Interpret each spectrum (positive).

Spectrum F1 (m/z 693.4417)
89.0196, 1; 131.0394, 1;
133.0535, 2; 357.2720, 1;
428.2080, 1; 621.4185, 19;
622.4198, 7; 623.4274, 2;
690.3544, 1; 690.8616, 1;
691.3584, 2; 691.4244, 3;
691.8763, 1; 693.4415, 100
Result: Tentatively CCCCCCCCCCOCCOCCOCCOCCOCCOCCOCCOCCOCCOCCOCCC(=O)O or a related isomer (C33H66O13, [M+Na]+). It comes off at 4.6 min.

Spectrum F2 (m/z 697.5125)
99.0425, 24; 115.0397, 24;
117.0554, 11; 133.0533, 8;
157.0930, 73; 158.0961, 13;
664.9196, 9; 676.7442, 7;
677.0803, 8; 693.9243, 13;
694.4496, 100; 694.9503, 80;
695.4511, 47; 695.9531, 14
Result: Small ions: 117.0554 C5H9O3+, 115.0397 C5H7O3+. It comes off at 5.4 min.

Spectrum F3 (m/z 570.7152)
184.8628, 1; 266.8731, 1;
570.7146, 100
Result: Reads as inorganic or metal-containing ion. A better scan would help confirm this. It comes off at 7.3 min.

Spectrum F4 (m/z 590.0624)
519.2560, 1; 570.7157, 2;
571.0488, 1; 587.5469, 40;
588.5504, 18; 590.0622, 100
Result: Reads as inorganic or metal-containing ion. A better scan would help confirm this. It comes off at 7.3 min.

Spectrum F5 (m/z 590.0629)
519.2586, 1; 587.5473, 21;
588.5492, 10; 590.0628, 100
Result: Reads as inorganic or metal-containing ion. It comes off at 7.3 min.

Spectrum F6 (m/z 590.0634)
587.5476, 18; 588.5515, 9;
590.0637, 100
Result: Reads as inorganic or metal-containing ion. A better scan would help confirm this. It comes off at 7.3 min.

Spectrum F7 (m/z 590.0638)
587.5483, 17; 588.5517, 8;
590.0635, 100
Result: Reads as inorganic or metal-containing ion. A better scan would help confirm this. It comes off at 7.4 min.

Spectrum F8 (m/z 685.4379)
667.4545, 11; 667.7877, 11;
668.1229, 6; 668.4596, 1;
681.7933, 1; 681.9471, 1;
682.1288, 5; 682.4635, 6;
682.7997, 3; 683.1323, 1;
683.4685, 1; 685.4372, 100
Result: Ion formula probably C42H63NaO4P+. Another ion of the same compound would help confirm this. It comes off at 8.2 min.

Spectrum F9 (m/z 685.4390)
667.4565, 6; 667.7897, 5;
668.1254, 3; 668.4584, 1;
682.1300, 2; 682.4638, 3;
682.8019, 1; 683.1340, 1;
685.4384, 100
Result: Ion formula probably C42H63NaO4P+. Another ion of the same compound would help confirm this. It comes off at 8.2 min.

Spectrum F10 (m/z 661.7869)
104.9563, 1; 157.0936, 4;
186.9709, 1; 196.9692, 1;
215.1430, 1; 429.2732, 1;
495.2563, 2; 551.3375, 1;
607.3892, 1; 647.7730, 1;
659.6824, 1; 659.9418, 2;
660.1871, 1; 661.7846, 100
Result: Reads as inorganic or metal-containing ion. A better scan would help confirm this. It comes off at 8.9 min.

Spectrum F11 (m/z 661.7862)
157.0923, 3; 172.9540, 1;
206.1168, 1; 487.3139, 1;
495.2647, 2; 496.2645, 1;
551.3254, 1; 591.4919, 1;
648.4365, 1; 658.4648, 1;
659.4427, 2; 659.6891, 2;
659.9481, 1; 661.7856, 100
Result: Reads as inorganic or metal-containing ion. A better scan would help confirm this. It comes off at 8.9 min.

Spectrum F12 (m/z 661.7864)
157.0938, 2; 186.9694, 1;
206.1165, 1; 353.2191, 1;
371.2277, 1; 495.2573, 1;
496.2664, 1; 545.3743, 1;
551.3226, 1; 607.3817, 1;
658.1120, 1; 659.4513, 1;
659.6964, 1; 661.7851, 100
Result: Reads as inorganic or metal-containing ion. A better scan would help confirm this. It comes off at 8.9 min.

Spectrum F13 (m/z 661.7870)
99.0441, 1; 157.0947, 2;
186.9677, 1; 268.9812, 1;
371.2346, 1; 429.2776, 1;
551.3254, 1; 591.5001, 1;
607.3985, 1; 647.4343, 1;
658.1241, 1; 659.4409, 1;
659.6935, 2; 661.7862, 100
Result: Reads as inorganic or metal-containing ion. A better scan would help confirm this. It comes off at 9.0 min.

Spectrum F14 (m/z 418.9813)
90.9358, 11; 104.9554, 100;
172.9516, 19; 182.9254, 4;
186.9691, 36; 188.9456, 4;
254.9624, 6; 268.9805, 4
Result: Reads as inorganic or metal-containing ion. It comes off at 9.5 min.

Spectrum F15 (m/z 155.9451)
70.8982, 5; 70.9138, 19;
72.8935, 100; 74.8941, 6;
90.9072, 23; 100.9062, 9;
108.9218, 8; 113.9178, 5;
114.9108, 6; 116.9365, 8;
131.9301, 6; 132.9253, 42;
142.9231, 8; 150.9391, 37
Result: Reads as inorganic or metal-containing ion. It comes off at 9.5 min.

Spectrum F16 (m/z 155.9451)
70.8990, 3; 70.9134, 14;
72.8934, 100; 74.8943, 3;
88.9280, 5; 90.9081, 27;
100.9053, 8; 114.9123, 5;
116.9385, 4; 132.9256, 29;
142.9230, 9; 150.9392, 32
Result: Reads as inorganic or metal-containing ion. It comes off at 9.5 min.

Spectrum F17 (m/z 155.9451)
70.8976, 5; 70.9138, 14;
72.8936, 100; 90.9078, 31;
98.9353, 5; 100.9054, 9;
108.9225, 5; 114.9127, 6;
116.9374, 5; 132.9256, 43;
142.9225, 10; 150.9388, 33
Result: Reads as inorganic or metal-containing ion. It comes off at 9.6 min.

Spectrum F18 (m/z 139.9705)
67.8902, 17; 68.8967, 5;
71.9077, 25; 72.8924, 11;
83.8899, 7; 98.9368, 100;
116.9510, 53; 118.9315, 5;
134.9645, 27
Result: Reads as inorganic or metal-containing ion. It comes off at 9.6 min.

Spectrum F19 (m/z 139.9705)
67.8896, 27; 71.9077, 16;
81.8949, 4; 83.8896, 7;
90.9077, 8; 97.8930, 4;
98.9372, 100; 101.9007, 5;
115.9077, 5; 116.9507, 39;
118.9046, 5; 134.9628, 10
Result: Reads as inorganic or metal-containing ion. It comes off at 9.7 min.

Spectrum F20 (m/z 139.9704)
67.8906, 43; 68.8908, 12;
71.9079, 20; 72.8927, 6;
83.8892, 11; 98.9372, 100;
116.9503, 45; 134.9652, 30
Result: Reads as inorganic or metal-containing ion. It comes off at 9.7 min.

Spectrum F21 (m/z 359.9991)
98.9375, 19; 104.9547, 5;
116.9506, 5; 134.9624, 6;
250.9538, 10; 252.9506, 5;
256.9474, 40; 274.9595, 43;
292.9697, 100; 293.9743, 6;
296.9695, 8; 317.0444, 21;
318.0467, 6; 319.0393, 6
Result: Reads as inorganic or metal-containing ion. It comes off at 9.8 min.

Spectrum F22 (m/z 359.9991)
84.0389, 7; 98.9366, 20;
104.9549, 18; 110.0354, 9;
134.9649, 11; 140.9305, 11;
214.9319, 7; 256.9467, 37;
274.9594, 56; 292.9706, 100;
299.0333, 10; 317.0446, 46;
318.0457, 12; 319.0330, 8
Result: Reads as inorganic or metal-containing ion. It comes off at 9.8 min.

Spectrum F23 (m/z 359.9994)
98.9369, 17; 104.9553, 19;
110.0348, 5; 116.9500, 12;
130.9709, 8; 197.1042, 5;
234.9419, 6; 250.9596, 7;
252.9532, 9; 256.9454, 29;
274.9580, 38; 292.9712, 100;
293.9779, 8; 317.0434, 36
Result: Reads as inorganic or metal-containing ion. It comes off at 9.9 min.

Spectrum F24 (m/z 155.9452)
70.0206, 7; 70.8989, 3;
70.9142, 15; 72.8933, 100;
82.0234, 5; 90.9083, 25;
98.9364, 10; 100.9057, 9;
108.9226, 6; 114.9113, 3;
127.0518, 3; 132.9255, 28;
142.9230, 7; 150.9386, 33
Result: Reads as inorganic or metal-containing ion. It comes off at 9.9 min.

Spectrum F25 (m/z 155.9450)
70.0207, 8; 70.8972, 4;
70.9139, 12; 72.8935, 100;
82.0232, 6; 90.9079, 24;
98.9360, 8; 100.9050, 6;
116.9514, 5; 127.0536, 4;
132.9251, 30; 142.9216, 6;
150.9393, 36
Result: Reads as inorganic or metal-containing ion. It comes off at 9.9 min.

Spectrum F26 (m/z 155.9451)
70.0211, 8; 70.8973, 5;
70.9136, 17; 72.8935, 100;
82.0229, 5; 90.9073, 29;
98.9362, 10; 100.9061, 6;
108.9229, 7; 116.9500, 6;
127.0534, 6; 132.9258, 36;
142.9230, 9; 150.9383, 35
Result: Reads as inorganic or metal-containing ion. It comes off at 10.0 min.

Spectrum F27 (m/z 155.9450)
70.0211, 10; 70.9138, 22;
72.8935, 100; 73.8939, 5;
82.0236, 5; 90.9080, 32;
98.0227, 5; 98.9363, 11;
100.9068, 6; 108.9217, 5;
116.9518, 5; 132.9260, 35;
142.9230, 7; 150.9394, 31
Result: Reads as inorganic or metal-containing ion. It comes off at 10.0 min.

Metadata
Sample origin: Paenibacillus
MS platform: impact HD
Sample: medium: BHI; material: bacterial culture extract; time: 96 h
Study: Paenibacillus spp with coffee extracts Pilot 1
Keywords: Paenibacillus, Coffee
